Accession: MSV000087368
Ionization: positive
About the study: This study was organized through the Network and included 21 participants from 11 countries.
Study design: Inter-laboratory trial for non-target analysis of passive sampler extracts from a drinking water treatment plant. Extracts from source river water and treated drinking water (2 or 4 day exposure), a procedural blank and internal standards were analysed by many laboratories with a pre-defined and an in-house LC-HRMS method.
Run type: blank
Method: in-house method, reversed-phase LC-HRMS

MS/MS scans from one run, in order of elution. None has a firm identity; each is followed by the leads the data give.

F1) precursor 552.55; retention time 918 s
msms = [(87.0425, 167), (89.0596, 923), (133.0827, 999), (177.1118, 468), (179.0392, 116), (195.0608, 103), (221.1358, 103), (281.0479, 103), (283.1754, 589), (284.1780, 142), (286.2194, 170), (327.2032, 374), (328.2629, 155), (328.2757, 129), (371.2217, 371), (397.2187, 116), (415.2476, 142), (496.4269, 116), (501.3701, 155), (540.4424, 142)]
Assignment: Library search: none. No confident formula. Low-mass fragments fit 89.0596 C4H9O2+. Often a marker: 89.0596 (polyethylene glycol unit); isomers are possible.

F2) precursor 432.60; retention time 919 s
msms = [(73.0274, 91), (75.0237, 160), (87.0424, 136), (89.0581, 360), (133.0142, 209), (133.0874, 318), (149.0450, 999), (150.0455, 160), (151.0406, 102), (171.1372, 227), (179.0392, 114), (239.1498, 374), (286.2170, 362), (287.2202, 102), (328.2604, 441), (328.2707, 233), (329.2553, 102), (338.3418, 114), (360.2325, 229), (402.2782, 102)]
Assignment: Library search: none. No confident formula. Low-mass fragments fit 149.0450 C5H9O5+.

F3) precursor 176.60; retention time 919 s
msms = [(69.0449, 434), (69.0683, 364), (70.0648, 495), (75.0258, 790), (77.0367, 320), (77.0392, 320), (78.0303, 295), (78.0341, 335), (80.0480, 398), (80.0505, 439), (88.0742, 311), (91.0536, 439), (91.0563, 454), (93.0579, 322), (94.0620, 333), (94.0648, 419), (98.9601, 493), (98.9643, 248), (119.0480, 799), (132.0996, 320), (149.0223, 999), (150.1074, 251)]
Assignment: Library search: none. No confident formula.

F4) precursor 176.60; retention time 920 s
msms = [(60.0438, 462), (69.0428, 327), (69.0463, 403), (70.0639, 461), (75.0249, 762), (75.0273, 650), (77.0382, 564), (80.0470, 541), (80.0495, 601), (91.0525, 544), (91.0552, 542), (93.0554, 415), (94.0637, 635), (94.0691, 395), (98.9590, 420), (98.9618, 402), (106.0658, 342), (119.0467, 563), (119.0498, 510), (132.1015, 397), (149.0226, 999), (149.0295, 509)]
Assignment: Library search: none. No confident formula.

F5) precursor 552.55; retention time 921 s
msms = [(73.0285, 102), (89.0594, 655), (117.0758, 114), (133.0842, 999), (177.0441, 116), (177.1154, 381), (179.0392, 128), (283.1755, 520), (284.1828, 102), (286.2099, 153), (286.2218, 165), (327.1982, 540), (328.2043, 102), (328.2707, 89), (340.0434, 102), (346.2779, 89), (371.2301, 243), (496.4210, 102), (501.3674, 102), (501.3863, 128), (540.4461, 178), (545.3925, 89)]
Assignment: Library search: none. No confident formula. Low-mass fragments fit 89.0594 C4H9O2+, 73.0285 C3H5O2+. Often a marker: 89.0594 (polyethylene glycol unit); isomers are possible.

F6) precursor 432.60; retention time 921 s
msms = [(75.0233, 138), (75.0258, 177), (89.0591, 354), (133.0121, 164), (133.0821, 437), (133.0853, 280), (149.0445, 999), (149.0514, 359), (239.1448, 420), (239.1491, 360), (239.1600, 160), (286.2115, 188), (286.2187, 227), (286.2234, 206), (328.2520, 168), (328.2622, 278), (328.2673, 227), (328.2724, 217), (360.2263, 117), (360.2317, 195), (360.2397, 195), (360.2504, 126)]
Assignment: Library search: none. No confident formula. Low-mass fragments fit 149.0445 C5H9O5+.

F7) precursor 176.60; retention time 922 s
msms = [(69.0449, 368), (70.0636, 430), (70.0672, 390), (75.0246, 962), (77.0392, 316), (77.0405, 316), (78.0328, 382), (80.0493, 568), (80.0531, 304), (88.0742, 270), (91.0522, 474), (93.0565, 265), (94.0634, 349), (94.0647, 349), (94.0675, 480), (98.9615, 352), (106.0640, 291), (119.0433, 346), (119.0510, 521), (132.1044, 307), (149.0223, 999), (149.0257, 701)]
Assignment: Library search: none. No confident formula.

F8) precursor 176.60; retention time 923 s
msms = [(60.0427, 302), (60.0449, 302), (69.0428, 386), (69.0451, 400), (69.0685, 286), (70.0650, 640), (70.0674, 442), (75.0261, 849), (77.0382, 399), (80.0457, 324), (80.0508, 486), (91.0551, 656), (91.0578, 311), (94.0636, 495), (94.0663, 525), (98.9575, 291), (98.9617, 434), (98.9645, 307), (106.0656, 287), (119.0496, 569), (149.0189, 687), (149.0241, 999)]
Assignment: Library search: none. No confident formula.

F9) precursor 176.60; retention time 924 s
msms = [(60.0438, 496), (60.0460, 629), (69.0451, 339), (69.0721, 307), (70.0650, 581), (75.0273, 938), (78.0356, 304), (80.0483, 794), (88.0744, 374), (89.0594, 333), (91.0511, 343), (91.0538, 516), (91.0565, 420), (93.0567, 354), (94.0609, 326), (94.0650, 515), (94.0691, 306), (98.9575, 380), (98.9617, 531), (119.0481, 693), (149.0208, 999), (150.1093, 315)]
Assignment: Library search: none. No confident formula.

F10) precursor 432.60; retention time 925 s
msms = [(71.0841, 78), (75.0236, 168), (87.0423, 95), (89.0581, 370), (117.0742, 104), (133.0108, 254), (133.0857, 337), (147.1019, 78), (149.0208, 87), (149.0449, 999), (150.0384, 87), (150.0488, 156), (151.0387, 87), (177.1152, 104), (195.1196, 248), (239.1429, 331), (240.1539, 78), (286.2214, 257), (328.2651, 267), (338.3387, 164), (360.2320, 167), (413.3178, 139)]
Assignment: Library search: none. No confident formula. Low-mass fragments fit 151.0387 C8H7O3+, 149.0449 C5H9O5+, 147.1019 C7H15O3+, 133.0857 C6H13O3+. Often a marker: 133.0857 (polyethylene glycol unit); isomers are possible.

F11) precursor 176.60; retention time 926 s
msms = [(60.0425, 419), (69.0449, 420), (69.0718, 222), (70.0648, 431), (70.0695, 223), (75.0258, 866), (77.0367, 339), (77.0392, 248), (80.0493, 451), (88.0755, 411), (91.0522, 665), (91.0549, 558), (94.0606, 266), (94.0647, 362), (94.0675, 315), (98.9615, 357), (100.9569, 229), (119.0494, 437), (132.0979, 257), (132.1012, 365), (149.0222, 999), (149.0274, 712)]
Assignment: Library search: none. No confident formula.

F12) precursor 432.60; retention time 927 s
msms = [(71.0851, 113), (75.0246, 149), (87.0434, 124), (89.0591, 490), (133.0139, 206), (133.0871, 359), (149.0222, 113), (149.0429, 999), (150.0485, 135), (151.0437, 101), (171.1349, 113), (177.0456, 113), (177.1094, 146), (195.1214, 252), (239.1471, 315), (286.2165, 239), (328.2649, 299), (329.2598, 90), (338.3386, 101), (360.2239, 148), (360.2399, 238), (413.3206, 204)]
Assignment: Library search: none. No confident formula.

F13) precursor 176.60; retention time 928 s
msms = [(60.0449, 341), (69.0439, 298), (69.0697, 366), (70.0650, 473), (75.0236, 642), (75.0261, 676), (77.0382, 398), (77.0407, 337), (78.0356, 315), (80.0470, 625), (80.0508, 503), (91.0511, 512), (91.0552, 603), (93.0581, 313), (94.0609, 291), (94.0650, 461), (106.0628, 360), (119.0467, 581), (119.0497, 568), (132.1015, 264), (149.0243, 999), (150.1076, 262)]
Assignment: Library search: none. No confident formula.

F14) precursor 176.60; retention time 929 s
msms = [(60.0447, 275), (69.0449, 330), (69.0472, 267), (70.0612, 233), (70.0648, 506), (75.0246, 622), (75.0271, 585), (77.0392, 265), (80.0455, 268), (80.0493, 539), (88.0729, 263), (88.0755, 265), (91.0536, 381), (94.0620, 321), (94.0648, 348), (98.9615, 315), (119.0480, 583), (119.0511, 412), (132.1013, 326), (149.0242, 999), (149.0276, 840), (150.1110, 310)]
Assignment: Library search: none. No confident formula.

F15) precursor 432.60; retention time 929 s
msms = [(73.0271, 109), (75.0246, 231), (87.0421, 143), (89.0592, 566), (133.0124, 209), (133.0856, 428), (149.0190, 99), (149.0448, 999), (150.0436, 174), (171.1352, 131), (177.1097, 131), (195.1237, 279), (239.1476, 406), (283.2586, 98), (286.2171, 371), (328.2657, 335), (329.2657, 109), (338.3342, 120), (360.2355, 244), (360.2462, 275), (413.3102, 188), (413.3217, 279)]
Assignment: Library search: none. No confident formula. Low-mass fragments fit 149.0448 C5H9O5+, 133.0856 C6H13O3+. Often a marker: 133.0856 (polyethylene glycol unit); isomers are possible.
